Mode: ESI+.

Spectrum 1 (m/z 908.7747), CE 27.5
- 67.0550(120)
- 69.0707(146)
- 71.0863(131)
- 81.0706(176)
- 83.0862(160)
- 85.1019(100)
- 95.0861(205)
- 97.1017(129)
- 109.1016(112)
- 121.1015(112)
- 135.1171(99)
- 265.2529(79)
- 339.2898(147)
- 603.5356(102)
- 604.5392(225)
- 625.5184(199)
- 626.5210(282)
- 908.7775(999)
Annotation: Composition C57H104NaO6+; not identified further. Class: Glycerolipids. What was isolated is the M+1 isotope of that ion. Estimated probability 0.94. The spectrum may be mixed. Elutes at 21.3 min.

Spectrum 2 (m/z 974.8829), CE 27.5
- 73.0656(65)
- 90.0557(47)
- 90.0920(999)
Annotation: Small ions: 90.0920 C4H12NO+, 73.0656 C4H9O+. Elutes at 21.4 min.

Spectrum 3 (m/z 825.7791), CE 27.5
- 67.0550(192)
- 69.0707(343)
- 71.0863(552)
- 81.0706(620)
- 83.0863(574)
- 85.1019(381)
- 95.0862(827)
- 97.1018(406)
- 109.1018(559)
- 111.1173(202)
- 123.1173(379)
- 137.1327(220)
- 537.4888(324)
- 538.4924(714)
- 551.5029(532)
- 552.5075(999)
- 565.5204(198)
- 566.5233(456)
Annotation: Small ions: 137.1327 C10H17+, 111.1173 C8H15+, 109.1018 C8H13+, 97.1018 C7H13+, 95.0862 C7H11+, 85.1019 C6H13+, 83.0863 C6H11+, 81.0706 C6H9+, 71.0863 C5H11+, 69.0707 C5H9+, 67.0550 C5H7+. Elutes at 21.4 min.

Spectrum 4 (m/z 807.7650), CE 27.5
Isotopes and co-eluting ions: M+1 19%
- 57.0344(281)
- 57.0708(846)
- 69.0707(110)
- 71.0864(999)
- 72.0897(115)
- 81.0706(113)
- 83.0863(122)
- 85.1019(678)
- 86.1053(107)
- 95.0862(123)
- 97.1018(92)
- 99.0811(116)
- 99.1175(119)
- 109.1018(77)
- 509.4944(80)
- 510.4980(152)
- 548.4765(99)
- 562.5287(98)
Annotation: Best ion formula, uncertain: C51H100NO5+. Elutes at 21.3 min.

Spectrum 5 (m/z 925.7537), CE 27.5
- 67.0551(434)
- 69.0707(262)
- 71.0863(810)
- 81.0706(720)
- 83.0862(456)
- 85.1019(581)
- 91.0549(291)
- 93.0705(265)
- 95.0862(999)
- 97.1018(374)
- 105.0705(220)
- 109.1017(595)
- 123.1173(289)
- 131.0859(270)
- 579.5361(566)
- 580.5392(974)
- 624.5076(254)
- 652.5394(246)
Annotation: Small ions: 131.0859 C10H11+, 109.1017 C8H13+, 105.0705 C8H9+, 97.1018 C7H13+, 95.0862 C7H11+, 93.0705 C7H9+, 91.0549 C7H7+, 85.1019 C6H13+, 83.0862 C6H11+, 81.0706 C6H9+, 71.0863 C5H11+, 69.0707 C5H9+, 67.0551 C5H7+. Often a marker: 91.0549 (benzyl or tropylium); isomers are possible. The spectrum may be mixed. Elutes at 21.3 min.

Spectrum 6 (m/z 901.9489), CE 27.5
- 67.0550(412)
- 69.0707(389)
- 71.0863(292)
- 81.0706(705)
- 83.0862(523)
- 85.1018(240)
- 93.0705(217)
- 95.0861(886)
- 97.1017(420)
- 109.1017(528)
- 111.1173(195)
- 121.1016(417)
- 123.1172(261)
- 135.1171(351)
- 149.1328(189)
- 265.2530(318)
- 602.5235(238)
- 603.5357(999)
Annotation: Small ions: 149.1328 C11H17+, 111.1173 C8H15+, 109.1017 C8H13+, 97.1017 C7H13+, 95.0861 C7H11+, 93.0705 C7H9+, 85.1018 C6H13+, 83.0862 C6H11+, 81.0706 C6H9+, 71.0863 C5H11+, 69.0707 C5H9+, 67.0550 C5H7+. The spectrum may be mixed. Elutes at 21.3 min.

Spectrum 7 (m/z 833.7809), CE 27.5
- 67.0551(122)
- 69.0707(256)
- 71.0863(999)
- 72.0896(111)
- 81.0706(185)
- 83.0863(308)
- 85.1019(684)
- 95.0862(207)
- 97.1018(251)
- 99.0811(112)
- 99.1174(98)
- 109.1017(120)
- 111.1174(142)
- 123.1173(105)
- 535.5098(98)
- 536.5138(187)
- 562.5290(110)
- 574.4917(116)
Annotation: Best ion formula, uncertain: C53H102NO5+. Elutes at 21.2 min.

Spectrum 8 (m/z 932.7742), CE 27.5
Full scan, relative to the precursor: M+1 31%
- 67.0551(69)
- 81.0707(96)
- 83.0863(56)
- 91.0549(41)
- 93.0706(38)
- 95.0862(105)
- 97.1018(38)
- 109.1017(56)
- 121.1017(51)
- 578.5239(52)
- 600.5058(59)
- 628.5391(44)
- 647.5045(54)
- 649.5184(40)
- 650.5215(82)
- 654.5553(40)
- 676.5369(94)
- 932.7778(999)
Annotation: Best ion formula, uncertain: C59H104NaO6+. Elutes at 21.2 min.

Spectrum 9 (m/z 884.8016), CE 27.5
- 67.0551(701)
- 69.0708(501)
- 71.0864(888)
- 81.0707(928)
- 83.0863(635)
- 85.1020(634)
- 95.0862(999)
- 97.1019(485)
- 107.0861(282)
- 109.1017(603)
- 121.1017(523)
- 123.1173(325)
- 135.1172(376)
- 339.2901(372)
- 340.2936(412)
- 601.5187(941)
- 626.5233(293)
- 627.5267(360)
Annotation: Small ions: 109.1017 C8H13+, 107.0861 C8H11+, 97.1019 C7H13+, 95.0862 C7H11+, 85.1020 C6H13+, 83.0863 C6H11+, 81.0707 C6H9+, 71.0864 C5H11+, 69.0708 C5H9+, 67.0551 C5H7+. Elutes at 21.5 min.

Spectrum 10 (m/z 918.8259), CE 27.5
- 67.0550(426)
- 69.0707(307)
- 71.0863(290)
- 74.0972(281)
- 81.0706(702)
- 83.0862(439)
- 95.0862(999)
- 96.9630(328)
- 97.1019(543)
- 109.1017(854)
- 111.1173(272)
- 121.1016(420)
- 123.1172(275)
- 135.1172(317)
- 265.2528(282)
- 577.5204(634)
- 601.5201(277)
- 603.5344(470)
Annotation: Small ions: 111.1173 C8H15+, 109.1017 C8H13+, 97.1019 C7H13+, 95.0862 C7H11+, 83.0862 C6H11+, 81.0706 C6H9+, 74.0972 C4H12N+, 71.0863 C5H11+, 69.0707 C5H9+, 67.0550 C5H7+. Elutes at 21.4 min.

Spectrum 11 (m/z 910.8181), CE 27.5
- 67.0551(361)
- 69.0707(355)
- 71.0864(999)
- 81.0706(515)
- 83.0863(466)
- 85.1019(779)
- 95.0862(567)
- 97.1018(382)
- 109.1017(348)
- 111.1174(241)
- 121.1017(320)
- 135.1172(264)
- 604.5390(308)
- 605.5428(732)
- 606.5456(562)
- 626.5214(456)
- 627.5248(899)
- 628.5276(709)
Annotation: Small ions: 111.1174 C8H15+, 109.1017 C8H13+, 97.1018 C7H13+, 95.0862 C7H11+, 85.1019 C6H13+, 83.0863 C6H11+, 81.0706 C6H9+, 71.0864 C5H11+, 69.0707 C5H9+, 67.0551 C5H7+. The spectrum may be mixed. Elutes at 21.4 min.

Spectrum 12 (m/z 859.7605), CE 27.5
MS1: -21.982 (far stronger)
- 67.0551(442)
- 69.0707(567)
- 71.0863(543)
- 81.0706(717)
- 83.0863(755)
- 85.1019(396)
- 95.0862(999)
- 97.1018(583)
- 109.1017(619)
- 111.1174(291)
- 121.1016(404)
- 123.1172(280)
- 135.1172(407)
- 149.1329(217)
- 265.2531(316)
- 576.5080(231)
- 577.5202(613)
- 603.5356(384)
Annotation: Small ions: 149.1329 C11H17+, 111.1174 C8H15+, 109.1017 C8H13+, 97.1018 C7H13+, 95.0862 C7H11+, 85.1019 C6H13+, 83.0863 C6H11+, 81.0706 C6H9+, 71.0863 C5H11+, 69.0707 C5H9+, 67.0551 C5H7+. Elutes at 21.4 min.

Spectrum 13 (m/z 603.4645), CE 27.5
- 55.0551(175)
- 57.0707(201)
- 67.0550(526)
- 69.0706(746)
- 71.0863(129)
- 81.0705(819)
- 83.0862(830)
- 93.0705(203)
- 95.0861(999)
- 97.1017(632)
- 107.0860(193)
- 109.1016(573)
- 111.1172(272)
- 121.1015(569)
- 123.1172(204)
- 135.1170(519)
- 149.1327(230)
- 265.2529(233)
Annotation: Ranked ion formulas (unconfirmed): C37H63O6+ (93% of fragment height). Small ions: 149.1327 C11H17+, 111.1172 C8H15+, 109.1016 C8H13+, 107.0860 C8H11+, 97.1017 C7H13+, 95.0861 C7H11+, 93.0705 C7H9+, 83.0862 C6H11+, 81.0705 C6H9+, 71.0863 C5H11+, 69.0706 C5H9+, 67.0550 C5H7+, 57.0707 C4H9+, 55.0551 C4H7+. The spectrum may be mixed. Elutes at 21.5 min.

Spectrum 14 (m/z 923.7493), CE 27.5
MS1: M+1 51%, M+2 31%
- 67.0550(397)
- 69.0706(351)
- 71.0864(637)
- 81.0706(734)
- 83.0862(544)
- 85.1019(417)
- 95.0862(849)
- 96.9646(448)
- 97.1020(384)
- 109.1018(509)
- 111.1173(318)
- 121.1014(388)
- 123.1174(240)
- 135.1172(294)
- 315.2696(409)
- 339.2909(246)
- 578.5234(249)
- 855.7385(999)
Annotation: Composition C57H104KO6+; not identified further. Class: Glycerolipids. Another ion of the same compound would help confirm this. Estimated probability 0.98. Elutes at 21.3 min.
Peaks: 578.5234 = C39H71K+•; 339.2909 = C21H39O3+; 315.2696 = C22H35O+; 111.1173 = C8H15+; 109.1018 = C8H13+; 97.1020 = C7H13+; 95.0862 = C7H11+; 85.1019 = C6H13+; 83.0862 = C6H11+; 81.0706 = C6H9+; 71.0864 = C5H11+; 69.0706 = C5H9+; 67.0550 = C5H7+

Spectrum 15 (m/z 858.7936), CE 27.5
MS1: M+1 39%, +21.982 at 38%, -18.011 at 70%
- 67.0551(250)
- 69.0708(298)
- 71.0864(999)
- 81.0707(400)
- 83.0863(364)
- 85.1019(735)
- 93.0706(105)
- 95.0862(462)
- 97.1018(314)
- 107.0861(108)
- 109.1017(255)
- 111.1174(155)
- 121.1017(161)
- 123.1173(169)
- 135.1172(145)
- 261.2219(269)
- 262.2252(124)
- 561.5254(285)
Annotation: Best ion formula, uncertain: C55H104NO5+. Estimated probability 0.69. Elutes at 21.2 min.
Peaks: 561.5254 = C37H69O3+; 261.2219 = C18H29O+; 111.1174 = C8H15+; 109.1017 = C8H13+; 107.0861 = C8H11+; 97.1018 = C7H13+; 95.0862 = C7H11+; 93.0706 = C7H9+; 85.1019 = C6H13+; 83.0863 = C6H11+; 81.0707 = C6H9+; 71.0864 = C5H11+; 69.0708 = C5H9+; 67.0551 = C5H7+

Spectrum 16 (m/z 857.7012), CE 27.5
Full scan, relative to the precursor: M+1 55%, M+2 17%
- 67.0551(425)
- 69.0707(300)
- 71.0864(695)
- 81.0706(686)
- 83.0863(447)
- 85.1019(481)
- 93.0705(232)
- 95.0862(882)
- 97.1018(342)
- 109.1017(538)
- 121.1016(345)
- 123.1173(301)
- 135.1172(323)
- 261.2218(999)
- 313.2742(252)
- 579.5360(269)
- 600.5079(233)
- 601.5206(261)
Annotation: Best ion formula, uncertain: C52H98KO6+. Elutes at 21.2 min.
Peaks: 601.5206 = C39H69O4+; 579.5360 = C37H71O4+; 313.2742 = C19H37O3+; 261.2218 = C18H29O+; 109.1017 = C8H13+; 97.1018 = C7H13+; 95.0862 = C7H11+; 93.0705 = C7H9+; 85.1019 = C6H13+; 83.0863 = C6H11+; 81.0706 = C6H9+; 71.0864 = C5H11+; 69.0707 = C5H9+; 67.0551 = C5H7+

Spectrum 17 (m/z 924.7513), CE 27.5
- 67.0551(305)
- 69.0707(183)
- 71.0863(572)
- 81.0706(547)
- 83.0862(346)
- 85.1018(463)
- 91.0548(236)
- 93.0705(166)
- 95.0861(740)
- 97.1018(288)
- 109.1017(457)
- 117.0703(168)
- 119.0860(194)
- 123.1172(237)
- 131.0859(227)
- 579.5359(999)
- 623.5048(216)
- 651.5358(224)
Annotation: Small ions: 131.0859 C10H11+, 119.0860 C9H11+, 117.0703 C9H9+, 109.1017 C8H13+, 97.1018 C7H13+, 95.0861 C7H11+, 93.0705 C7H9+, 91.0548 C7H7+, 85.1018 C6H13+, 83.0862 C6H11+, 81.0706 C6H9+, 71.0863 C5H11+, 69.0707 C5H9+, 67.0551 C5H7+. Often a marker: 91.0548 (benzyl or tropylium); isomers are possible. The spectrum may be mixed. Elutes at 21.3 min.

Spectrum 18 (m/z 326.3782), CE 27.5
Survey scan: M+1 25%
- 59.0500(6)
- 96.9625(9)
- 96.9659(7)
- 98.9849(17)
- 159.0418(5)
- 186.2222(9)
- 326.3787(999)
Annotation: Best ion formula, uncertain: C22H48N+. Elutes at 21.4 min.

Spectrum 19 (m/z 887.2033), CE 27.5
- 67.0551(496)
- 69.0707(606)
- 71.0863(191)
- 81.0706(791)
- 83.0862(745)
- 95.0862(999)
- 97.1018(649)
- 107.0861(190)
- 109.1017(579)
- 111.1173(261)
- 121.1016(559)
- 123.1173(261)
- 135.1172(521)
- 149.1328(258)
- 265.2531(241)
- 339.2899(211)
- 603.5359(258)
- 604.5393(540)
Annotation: Small ions: 149.1328 C11H17+, 111.1173 C8H15+, 109.1017 C8H13+, 107.0861 C8H11+, 97.1018 C7H13+, 95.0862 C7H11+, 83.0862 C6H11+, 81.0706 C6H9+, 71.0863 C5H11+, 69.0707 C5H9+, 67.0551 C5H7+. The spectrum may be mixed. Elutes at 21.4 min.

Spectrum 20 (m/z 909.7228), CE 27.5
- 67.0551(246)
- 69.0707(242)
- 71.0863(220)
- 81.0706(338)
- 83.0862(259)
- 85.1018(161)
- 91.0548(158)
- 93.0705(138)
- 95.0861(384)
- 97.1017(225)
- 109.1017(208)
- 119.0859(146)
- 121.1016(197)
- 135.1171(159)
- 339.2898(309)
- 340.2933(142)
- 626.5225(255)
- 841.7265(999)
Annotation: Small ions: 119.0859 C9H11+, 109.1017 C8H13+, 97.1017 C7H13+, 95.0861 C7H11+, 93.0705 C7H9+, 91.0548 C7H7+, 85.1018 C6H13+, 83.0862 C6H11+, 81.0706 C6H9+, 71.0863 C5H11+, 69.0707 C5H9+, 67.0551 C5H7+. Often a marker: 91.0548 (benzyl or tropylium); isomers are possible. The spectrum may be mixed. Elutes at 21.2 min.

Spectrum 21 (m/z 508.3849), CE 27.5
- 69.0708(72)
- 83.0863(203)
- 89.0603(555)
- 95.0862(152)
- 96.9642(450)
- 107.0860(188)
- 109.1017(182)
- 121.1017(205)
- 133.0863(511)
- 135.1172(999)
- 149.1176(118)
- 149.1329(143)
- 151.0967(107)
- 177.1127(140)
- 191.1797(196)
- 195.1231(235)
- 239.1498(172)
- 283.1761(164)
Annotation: C26H54NO8+; most likely C26H50O8 as [M+NH4]+. No structure assigned. Estimated probability 0.77. Elutes at 21.5 min.
Peaks: 283.1761 = C12H27O7+; 239.1498 = C10H23O6+; 195.1231 = C8H19O5+; 191.1797 = C14H23+; 177.1127 = C8H17O4+; 151.0967 = C6H15O4+; 149.1329 = C11H17+; 149.1176 = C7H17O3+; 133.0863 = C6H13O3+; 109.1017 = C8H13+; 107.0860 = C8H11+; 95.0862 = C7H11+; 89.0603 = C4H9O2+; 83.0863 = C6H11+; 69.0708 = C5H9+

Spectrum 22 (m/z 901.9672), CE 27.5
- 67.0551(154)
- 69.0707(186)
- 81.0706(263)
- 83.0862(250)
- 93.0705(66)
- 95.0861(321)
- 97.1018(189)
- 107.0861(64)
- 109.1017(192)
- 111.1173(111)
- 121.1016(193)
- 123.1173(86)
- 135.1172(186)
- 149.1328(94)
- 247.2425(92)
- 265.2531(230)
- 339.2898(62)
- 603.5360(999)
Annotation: Small ions: 149.1328 C11H17+, 111.1173 C8H15+, 109.1017 C8H13+, 107.0861 C8H11+, 97.1018 C7H13+, 95.0861 C7H11+, 93.0705 C7H9+, 83.0862 C6H11+, 81.0706 C6H9+, 69.0707 C5H9+, 67.0551 C5H7+. The spectrum may be mixed. Elutes at 21.4 min.

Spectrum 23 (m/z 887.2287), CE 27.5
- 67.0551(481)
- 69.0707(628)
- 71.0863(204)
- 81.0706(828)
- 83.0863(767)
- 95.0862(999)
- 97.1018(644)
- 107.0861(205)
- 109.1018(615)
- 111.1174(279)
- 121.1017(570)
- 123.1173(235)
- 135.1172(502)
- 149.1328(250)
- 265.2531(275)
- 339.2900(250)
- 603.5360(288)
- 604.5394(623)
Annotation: Small ions: 149.1328 C11H17+, 111.1174 C8H15+, 109.1018 C8H13+, 107.0861 C8H11+, 97.1018 C7H13+, 95.0862 C7H11+, 83.0863 C6H11+, 81.0706 C6H9+, 71.0863 C5H11+, 69.0707 C5H9+, 67.0551 C5H7+. The spectrum may be mixed. Elutes at 21.4 min.

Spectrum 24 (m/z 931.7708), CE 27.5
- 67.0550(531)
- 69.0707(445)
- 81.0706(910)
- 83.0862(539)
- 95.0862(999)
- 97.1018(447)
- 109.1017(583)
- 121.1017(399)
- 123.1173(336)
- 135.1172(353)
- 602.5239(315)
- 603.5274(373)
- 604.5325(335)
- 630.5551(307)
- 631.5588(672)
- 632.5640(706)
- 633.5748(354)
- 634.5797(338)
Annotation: Best ion formula, uncertain: C59H104NaO6+. The spectrum may be mixed. Elutes at 21.4 min.
Peaks: 109.1017 = C8H13+; 97.1018 = C7H13+; 95.0862 = C7H11+; 83.0862 = C6H11+; 81.0706 = C6H9+; 69.0707 = C5H9+; 67.0550 = C5H7+

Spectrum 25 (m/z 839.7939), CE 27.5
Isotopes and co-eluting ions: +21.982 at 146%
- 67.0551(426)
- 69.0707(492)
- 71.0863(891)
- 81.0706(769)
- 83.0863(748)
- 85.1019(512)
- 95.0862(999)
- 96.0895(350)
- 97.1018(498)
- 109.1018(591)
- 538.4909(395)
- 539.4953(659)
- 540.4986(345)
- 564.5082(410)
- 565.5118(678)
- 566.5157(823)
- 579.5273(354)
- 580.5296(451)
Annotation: Small ions: 109.1018 C8H13+, 97.1018 C7H13+, 95.0862 C7H11+, 85.1019 C6H13+, 83.0863 C6H11+, 81.0706 C6H9+, 71.0863 C5H11+, 69.0707 C5H9+, 67.0551 C5H7+. Elutes at 21.5 min.

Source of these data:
Source: Homo sapiens
Acquired on: Thermo Q Exactive Orbitrap
Material: adipose tissue
Extract: hexane phase (neutral lipids)
Clinical group: healthy
Sample metadata: chromatography: Reversed phase; Thermo Accucore C18 (150 x 2.1mm,2.6um); extraction phase: HEX; sample source: Abdominal WAT
Study: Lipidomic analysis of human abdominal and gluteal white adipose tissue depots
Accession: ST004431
